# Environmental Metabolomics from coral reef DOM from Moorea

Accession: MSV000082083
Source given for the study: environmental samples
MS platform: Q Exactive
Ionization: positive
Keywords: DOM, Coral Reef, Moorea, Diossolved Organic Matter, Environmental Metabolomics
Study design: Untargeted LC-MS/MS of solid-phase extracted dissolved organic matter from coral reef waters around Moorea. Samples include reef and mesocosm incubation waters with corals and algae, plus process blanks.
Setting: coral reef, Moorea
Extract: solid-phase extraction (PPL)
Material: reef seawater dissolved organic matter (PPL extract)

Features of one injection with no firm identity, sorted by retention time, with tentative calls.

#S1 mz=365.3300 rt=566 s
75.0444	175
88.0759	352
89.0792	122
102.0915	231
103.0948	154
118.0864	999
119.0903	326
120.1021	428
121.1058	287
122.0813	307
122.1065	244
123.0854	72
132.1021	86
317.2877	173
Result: Low-mass fragments fit 132.1021 C6H14NO2+, 122.0813 C4H12NO3+, 120.1021 C5H14NO2+, 118.0864 C5H12NO2+, 102.0915 C5H12NO+, 88.0759 C4H10NO+, 75.0444 C3H7O2+. No confident formula. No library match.

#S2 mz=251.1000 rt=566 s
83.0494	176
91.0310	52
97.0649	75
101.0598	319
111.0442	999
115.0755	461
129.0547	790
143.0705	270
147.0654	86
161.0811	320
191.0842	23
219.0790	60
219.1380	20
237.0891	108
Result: Low-mass fragments fit 161.0811 C7H13O4+, 147.0654 C6H11O4+, 143.0705 C7H11O3+, 129.0547 C6H9O3+, 115.0755 C6H11O2+, 111.0442 C6H7O2+, 101.0598 C5H9O2+, 97.0649 C6H9O+, 83.0494 C5H7O+. No confident formula. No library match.

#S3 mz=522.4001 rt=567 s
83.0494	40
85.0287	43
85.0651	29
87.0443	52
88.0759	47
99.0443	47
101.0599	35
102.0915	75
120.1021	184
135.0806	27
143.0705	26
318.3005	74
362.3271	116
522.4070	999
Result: Tentative formulas, best first: C27H56NO8+ 0.74. If C27H56NO8+: fragments: 362.3271 C20H44NO4+, 318.3005 C18H40NO3+, 143.0705 C7H11O3+, 135.0806 C9H11O+, 101.0599 C5H9O2+, 99.0443 C5H7O2+, 87.0443 C4H7O2+, 85.0651 C5H9O+, 85.0287 C4H5O2+, 83.0494 C5H7O+. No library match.

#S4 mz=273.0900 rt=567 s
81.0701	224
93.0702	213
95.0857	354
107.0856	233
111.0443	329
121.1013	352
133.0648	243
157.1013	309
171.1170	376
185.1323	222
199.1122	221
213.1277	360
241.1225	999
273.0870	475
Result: Low-mass fragments fit 121.1013 C9H13+, 111.0443 C6H7O2+, 107.0856 C8H11+, 95.0857 C7H11+, 93.0702 C7H9+, 81.0701 C6H9+. No confident formula. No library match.

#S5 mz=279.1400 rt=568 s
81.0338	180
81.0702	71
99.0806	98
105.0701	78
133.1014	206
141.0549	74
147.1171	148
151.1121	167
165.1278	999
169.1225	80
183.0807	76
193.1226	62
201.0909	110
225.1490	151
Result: Low-mass fragments fit 169.1225 C10H17O2+, 165.1278 C11H17O+, 151.1121 C10H15O+, 147.1171 C11H15+, 133.1014 C10H13+, 105.0701 C8H9+, 99.0806 C6H11O+, 81.0702 C6H9+, 81.0338 C5H5O+. No confident formula. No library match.

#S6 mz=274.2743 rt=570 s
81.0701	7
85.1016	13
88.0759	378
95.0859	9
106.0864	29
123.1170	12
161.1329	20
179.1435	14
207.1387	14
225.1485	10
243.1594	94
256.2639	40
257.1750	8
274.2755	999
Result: Composition C16H36NO2+; not identified further.
Chance of each structure: 0.30 Palmitic acid, CCCCCCCCCCCCCCCC(=O)O as [M+NH4]+; 0.11 Lauryldiethanolamine, CCCCCCCCCCCCN(CCO)CCO as [M+H]+; 0.04 Methyl pentadecanoate, CCCCCCCCCCCCCCC(=O)OC as [M+NH4]+; 0.55 not listed
Peak assignments: m/z 88.0759 C4H10NO+; m/z 106.0864 C4H12NO2+; m/z 256.2639 C16H34NO+ loss of H2O; m/z 274.2755 C16H36NO2+ (precursor)

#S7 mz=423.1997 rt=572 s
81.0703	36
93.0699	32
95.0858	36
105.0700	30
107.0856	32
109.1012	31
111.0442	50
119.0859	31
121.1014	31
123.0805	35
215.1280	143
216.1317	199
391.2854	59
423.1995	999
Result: C20H32NaO8+; most likely C20H32O8 as [M+Na]+. No structure assigned. This ion alone may not settle the call.
Peak assignments: m/z 81.0703 C6H9+; m/z 93.0699 C7H9+; m/z 95.0858 C7H11+; m/z 105.0700 C8H9+; m/z 107.0856 C8H11+; m/z 109.1012 C8H13+; m/z 111.0442 C6H7O2+; m/z 119.0859 C9H11+; m/z 121.1014 C9H13+; m/z 123.0805 C8H11O+; m/z 215.1280 C11H19O4+; m/z 423.1995 C20H32NaO8+ (precursor)

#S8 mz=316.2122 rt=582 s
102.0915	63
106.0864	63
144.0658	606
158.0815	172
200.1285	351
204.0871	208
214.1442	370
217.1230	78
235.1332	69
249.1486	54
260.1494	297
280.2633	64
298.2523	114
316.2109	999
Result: C16H30NO5+; most likely C16H29NO5 as [M+H]+. No structure assigned.
Peak assignments: m/z 102.0915 C5H12NO+; m/z 106.0864 C4H12NO2+; m/z 144.0658 C6H10NO3+; m/z 158.0815 C7H12NO3+; m/z 200.1285 C10H18NO3+; m/z 204.0871 C8H14NO5+; m/z 214.1442 C11H20NO3+; m/z 217.1230 C14H17O2+ loss of C2H13NO3; m/z 235.1332 C14H19O3+ loss of C2H11NO2; m/z 249.1486 C15H21O3+ loss of CH9NO2; m/z 260.1494 C12H22NO5+ loss of C4H8; m/z 316.2109 C16H30NO5+ (precursor)

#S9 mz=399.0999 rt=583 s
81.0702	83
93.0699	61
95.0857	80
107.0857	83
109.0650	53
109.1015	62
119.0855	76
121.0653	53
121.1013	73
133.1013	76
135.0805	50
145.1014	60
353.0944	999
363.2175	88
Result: Ion formula probably C21H20O6P+.
Peak assignments: m/z 81.0702 C6H9+; m/z 93.0699 C7H9+; m/z 95.0857 C7H11+; m/z 107.0857 C8H11+; m/z 109.0650 C7H9O+; m/z 109.1015 C8H13+; m/z 119.0855 C9H11+; m/z 121.0653 C8H9O+; m/z 121.1013 C9H13+; m/z 133.1013 C10H13+; m/z 135.0805 C9H11O+; m/z 145.1014 C11H13+; m/z 353.0944 C20H18O4P+ loss of CH2O2

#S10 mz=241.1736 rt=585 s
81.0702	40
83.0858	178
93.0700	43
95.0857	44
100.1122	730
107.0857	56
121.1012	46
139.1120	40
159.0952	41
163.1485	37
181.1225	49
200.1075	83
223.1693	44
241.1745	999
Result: Tentatively N,N'-Dicyclohexylthiourea, S=C(NC1CCCCC1)NC1CCCCC1 or a related isomer (C13H24N2S, [M+H]+). Likely class: Thioureas.
Chance of each structure for C13H24N2S [M+H]+: 0.41 N,N'-Dicyclohexylthiourea, S=C(NC1CCCCC1)NC1CCCCC1; 0.59 not listed
Peak assignments: m/z 81.0702 C6H9+; m/z 83.0858 C6H11+; m/z 93.0700 C7H9+; m/z 95.0857 C7H11+; m/z 100.1122 C6H14N+; m/z 107.0857 C8H11+; m/z 121.1012 C9H13+; m/z 159.0952 C7H15N2S+ loss of C6H10; m/z 163.1485 C12H19+ loss of CH6N2S; m/z 241.1745 C13H25N2S+ (precursor)

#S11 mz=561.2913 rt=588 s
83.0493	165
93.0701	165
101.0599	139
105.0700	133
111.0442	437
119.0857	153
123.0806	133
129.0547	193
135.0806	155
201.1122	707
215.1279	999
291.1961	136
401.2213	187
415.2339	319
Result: Ion formula probably C27H45O12+. This ion alone may not settle the call.
Peak assignments: m/z 83.0493 C5H7O+; m/z 93.0701 C7H9+; m/z 101.0599 C5H9O2+; m/z 105.0700 C8H9+; m/z 111.0442 C6H7O2+; m/z 119.0857 C9H11+; m/z 123.0806 C8H11O+; m/z 129.0547 C6H9O3+; m/z 135.0806 C9H11O+; m/z 201.1122 C10H17O4+; m/z 215.1279 C11H19O4+; m/z 291.1961 C18H27O3+; m/z 415.2339 C21H35O8+

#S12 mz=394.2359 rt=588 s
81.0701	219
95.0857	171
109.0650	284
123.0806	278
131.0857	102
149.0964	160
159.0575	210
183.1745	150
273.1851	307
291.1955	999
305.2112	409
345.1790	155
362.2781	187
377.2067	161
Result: Ion formula probably C19H37ClNO5+.
Peak assignments: m/z 81.0701 C6H9+; m/z 95.0857 C7H11+; m/z 109.0650 C7H9O+; m/z 123.0806 C8H11O+; m/z 131.0857 C10H11+; m/z 149.0964 C10H13O+; m/z 159.0575 C8H12ClO+; m/z 183.1745 C12H23O+

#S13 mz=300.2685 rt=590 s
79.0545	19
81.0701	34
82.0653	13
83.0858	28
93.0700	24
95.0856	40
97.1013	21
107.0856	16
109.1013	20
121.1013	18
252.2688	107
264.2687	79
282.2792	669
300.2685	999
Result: Low-mass fragments fit 95.0856 C7H11+, 81.0701 C6H9+. No confident formula. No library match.

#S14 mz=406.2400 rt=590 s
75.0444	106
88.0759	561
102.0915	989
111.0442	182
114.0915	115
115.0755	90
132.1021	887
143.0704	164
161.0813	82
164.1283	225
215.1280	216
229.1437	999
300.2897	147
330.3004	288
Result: Low-mass fragments fit 164.1283 C7H18NO3+, 161.0813 C7H13O4+, 143.0704 C7H11O3+, 132.1021 C6H14NO2+, 115.0755 C6H11O2+, 114.0915 C6H12NO+, 111.0442 C6H7O2+, 102.0915 C5H12NO+, 88.0759 C4H10NO+, 75.0444 C3H7O2+. No confident formula. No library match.

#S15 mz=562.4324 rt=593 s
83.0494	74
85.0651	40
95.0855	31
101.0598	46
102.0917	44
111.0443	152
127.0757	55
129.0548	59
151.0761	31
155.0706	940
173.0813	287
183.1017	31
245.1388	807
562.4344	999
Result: Tentative formulas, best first: C30H60NO8+ 0.87. If C30H60NO8+: fragment formulas: 245.1388 C12H21O5+, 173.0813 C8H13O4+, 155.0706 C8H11O3+, 129.0548 C6H9O3+, 127.0757 C7H11O2+, 111.0443 C6H7O2+, 101.0598 C5H9O2+, 85.0651 C5H9O+, 83.0494 C5H7O+. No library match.

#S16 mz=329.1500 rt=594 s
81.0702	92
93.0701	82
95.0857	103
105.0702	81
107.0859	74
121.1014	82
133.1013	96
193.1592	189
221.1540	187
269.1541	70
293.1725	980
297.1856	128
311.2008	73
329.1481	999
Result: Losses from the precursor: HCl to 293.1725. Low-mass fragments fit 133.1013 C10H13+, 121.1014 C9H13+, 107.0859 C8H11+, 105.0702 C8H9+, 95.0857 C7H11+, 93.0701 C7H9+, 81.0702 C6H9+. No confident formula. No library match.

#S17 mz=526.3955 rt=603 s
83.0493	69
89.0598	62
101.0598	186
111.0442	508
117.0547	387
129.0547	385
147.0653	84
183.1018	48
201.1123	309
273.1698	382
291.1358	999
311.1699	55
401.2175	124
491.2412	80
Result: C26H56NO9+; most likely C26H52O9 as [M+NH4]+. No structure assigned. A better scan would help confirm this.
Peak assignments: m/z 83.0493 C5H7O+; m/z 89.0598 C4H9O2+; m/z 101.0598 C5H9O2+; m/z 111.0442 C6H7O2+; m/z 117.0547 C5H9O3+; m/z 129.0547 C6H9O3+; m/z 147.0653 C6H11O4+; m/z 183.1018 C10H15O3+; m/z 201.1123 C10H17O4+; m/z 273.1698 C14H25O5+; m/z 311.1699 C13H27O8+

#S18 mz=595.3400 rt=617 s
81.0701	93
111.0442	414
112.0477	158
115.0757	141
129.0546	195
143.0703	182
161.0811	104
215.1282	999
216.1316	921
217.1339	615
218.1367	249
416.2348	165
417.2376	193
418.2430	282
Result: Low-mass fragments fit 161.0811 C7H13O4+, 143.0703 C7H11O3+, 129.0546 C6H9O3+, 115.0757 C6H11O2+, 111.0442 C6H7O2+, 81.0701 C6H9+. No confident formula. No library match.

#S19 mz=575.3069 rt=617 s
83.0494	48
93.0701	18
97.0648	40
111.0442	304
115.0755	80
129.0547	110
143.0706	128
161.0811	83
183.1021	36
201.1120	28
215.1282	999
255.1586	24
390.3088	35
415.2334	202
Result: C28H47O12+; most likely C28H46O12 as [M+H]+. No structure assigned.
Peak assignments: m/z 83.0494 C5H7O+; m/z 111.0442 C6H7O2+; m/z 115.0755 C6H11O2+; m/z 129.0547 C6H9O3+; m/z 143.0706 C7H11O3+; m/z 161.0811 C7H13O4+; m/z 215.1282 C11H19O4+; m/z 415.2334 C21H35O8+

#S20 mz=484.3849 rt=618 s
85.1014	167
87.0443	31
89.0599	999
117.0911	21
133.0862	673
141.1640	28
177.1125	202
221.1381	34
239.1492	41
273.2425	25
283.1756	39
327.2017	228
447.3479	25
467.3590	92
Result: Tentatively CCCCCCCCCCOCCOCCOCCOCCOCCOCCOCCO or a related isomer (C24H50O8, [M+NH4]+). Likely class: Organooxygen compounds.
Chance of each structure for C24H50O8 [M+NH4]+: 0.65 CCCCCCCCCCOCCOCCOCCOCCOCCOCCOCCO; 0.35 not listed
Peak assignments: m/z 85.1014 C6H13+; m/z 89.0599 C4H9O2+; m/z 133.0862 C6H13O3+; m/z 177.1125 C8H17O4+; m/z 239.1492 C10H23O6+; m/z 327.2017 C14H31O8+; m/z 467.3590 C24H51O8+ loss of NH3

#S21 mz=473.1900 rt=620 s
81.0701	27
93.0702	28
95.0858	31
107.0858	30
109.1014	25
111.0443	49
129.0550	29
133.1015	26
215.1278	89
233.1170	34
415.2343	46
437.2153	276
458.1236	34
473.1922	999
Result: Low-mass fragments fit 133.1015 C10H13+, 129.0550 C6H9O3+, 111.0443 C6H7O2+, 109.1014 C8H13+, 107.0858 C8H11+, 95.0858 C7H11+, 93.0702 C7H9+, 81.0701 C6H9+. No confident formula. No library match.

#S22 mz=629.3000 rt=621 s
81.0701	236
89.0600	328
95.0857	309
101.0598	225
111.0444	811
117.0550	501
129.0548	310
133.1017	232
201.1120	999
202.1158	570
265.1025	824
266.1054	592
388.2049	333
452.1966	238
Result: Low-mass fragments fit 133.1017 C10H13+, 129.0548 C6H9O3+, 117.0550 C5H9O3+, 111.0444 C6H7O2+, 101.0598 C5H9O2+, 95.0857 C7H11+, 89.0600 C4H9O2+, 81.0701 C6H9+. Often a marker: 89.0600 (polyethylene glycol unit); isomers are possible. No confident formula. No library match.

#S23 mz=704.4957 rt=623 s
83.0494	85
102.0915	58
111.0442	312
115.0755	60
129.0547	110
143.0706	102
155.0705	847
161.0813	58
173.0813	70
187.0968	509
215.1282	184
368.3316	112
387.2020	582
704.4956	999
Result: Tentative formulas, best first: C37H70NO11+ 0.77. If C37H70NO11+: fragment formulas: 387.2020 C19H31O8+, 368.3316 C26H42N+, 215.1282 C11H19O4+, 187.0968 C9H15O4+, 173.0813 C8H13O4+, 161.0813 C7H13O4+, 155.0705 C8H11O3+, 143.0706 C7H11O3+, 129.0547 C6H9O3+, 115.0755 C6H11O2+, 111.0442 C6H7O2+, 83.0494 C5H7O+. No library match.

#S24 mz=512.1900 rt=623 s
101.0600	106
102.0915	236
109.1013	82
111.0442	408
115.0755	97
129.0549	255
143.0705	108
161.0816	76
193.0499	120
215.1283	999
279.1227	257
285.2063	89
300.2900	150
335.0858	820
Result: Tentative formulas, best first: C20H35NO12P+ 0.52. If C20H35NO12P+: main product ions: 285.2063 C16H29O4+, 279.1227 C15H19O5+, 215.1283 C11H19O4+, 193.0499 C10H9O4+, 161.0816 C7H13O4+, 143.0705 C7H11O3+, 129.0549 C6H9O3+, 115.0755 C6H11O2+, 111.0442 C6H7O2+, 109.1013 C8H13+, 101.0600 C5H9O2+. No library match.

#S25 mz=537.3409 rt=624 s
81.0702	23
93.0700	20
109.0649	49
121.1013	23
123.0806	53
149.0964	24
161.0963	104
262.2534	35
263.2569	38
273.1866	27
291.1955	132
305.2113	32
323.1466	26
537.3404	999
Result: [M+Na]+ of C28H50O8; best candidate, uncertain: CC(C)(C)CC(C)(C)c1ccc(OCCOCCOCCOCCOCCOCCOCCO)cc1. This ion alone may not settle the call.
Peak assignments: m/z 81.0702 C6H9+; m/z 93.0700 C7H9+; m/z 109.0649 C7H9O+; m/z 121.1013 C9H13+; m/z 123.0806 C8H11O+; m/z 149.0964 C10H13O+; m/z 161.0963 C11H13O+; m/z 291.1955 C18H27O3+; m/z 305.2113 C19H29O3+; m/z 323.1466 C15H24NaO6+; m/z 537.3404 C28H50NaO8+ (precursor)

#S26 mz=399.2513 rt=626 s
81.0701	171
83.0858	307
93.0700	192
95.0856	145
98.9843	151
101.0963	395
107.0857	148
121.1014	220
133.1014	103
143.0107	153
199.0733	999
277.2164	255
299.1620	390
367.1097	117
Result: [M+H]+ of C18H39O7P, probably Tri(butoxyethyl)phosphate, CCCCOCCOP(=O)(OCCOCCCC)OCCOCCCC. Likely class: Organic phosphoric acids and derivatives. A better scan would help confirm this.
Chance of each structure for C18H39O7P [M+H]+: 0.88 Tri(butoxyethyl)phosphate, CCCCOCCOP(=O)(OCCOCCCC)OCCOCCCC; 0.12 not listed
Peak assignments: m/z 81.0701 C6H9+; m/z 83.0858 C6H11+; m/z 93.0700 C7H9+; m/z 95.0856 C7H11+; m/z 98.9843 H4O4P+; m/z 101.0963 C6H13O+ (*CCOCCCC); m/z 107.0857 C8H11+; m/z 121.1014 C9H13+; m/z 133.1014 C10H13+; m/z 143.0107 C2H8O5P+; m/z 199.0733 C6H16O5P+; m/z 299.1620 C12H28O6P+ (*OP(=O)(OCCOCCCC)OCCOCCCC)

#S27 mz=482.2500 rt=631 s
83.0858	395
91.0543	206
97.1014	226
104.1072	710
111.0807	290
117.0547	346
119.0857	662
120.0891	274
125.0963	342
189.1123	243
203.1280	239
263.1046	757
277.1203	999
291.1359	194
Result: Ion formula probably C22H41ClNO8+.
Peak assignments: m/z 83.0858 C6H11+; m/z 91.0543 C7H7+; m/z 97.1014 C7H13+; m/z 111.0807 C7H11O+; m/z 117.0547 C5H9O3+; m/z 119.0857 C9H11+; m/z 125.0963 C8H13O+; m/z 189.1123 C9H17O4+; m/z 203.1280 C10H19O4+; m/z 263.1046 C12H20ClO4+; m/z 277.1203 C13H22ClO4+; m/z 291.1359 C14H24ClO4+

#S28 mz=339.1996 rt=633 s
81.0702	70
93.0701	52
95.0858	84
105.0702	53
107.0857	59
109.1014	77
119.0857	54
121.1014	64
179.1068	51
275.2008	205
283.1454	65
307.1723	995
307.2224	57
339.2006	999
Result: Losses from the precursor: CH4O to 307.1723. Tentative formulas, best first: C19H31O3S+ 0.67. If C19H31O3S+: main product ions: 307.1723 C18H27O2S+, 275.2008 C18H27O2+, 179.1068 C11H15O2+, 121.1014 C9H13+, 119.0857 C9H11+, 109.1014 C8H13+, 107.0857 C8H11+, 105.0702 C8H9+, 95.0858 C7H11+, 93.0701 C7H9+, 81.0702 C6H9+. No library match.

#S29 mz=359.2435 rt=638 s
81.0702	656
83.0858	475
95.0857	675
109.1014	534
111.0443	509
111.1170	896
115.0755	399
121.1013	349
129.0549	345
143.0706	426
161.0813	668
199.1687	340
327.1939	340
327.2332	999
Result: C19H35O6+; most likely C19H34O6 as [M+H]+. No structure assigned. Likely class: Fatty Acyls.
Peak assignments: m/z 81.0702 C6H9+; m/z 83.0858 C6H11+; m/z 95.0857 C7H11+; m/z 109.1014 C8H13+; m/z 111.0443 C6H7O2+; m/z 111.1170 C8H15+; m/z 115.0755 C6H11O2+; m/z 121.1013 C9H13+; m/z 129.0549 C6H9O3+; m/z 143.0706 C7H11O3+; m/z 161.0813 C7H13O4+; m/z 199.1687 C12H23O2+
